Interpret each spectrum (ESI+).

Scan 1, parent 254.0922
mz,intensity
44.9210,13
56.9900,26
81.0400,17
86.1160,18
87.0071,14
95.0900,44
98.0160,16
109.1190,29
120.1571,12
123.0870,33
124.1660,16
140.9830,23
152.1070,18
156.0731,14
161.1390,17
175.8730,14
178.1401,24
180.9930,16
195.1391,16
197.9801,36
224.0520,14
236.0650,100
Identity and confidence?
No confident match or formula. RT 1.1 min.

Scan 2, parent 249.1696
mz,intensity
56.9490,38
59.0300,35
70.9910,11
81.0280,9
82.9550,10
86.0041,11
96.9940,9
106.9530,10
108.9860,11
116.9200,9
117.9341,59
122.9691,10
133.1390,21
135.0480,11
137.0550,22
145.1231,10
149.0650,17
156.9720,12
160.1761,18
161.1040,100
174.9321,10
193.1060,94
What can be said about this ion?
Tentative composition C12H25O5+. This spectrum alone may not be enough to confirm it. Much of the strong signal is not assigned to this ion. RT 1.1 min.

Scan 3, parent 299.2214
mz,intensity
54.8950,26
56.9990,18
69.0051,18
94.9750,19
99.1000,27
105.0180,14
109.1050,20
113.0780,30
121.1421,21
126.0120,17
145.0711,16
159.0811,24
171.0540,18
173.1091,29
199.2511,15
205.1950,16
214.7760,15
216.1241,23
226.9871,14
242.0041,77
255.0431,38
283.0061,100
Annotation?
Not annotated. RT 1.1 min.

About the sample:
Organism: Homo sapiens
MS platform: Orbitrap Eclipse
Method: MS/MS in quadrupole linear ion trap
Material: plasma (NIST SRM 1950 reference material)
Dataset: Maximizing MS/MS Acquisition for Lipidomics Using Capillary Separation and Orbitrap Tribrid Mass Spectrometer
